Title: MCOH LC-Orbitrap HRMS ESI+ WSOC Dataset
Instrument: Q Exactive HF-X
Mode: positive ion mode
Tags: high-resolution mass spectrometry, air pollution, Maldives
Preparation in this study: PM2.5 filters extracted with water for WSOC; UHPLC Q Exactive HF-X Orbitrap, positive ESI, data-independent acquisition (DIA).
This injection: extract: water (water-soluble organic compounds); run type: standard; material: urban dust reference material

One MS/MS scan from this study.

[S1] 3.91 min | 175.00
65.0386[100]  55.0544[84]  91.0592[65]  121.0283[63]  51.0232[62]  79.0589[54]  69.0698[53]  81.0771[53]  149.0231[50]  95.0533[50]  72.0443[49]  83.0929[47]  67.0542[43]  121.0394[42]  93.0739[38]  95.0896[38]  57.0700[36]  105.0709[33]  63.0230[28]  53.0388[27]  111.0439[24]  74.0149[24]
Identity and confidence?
Reads as inorganic or metal-containing ion. This scan alone may not settle the call.
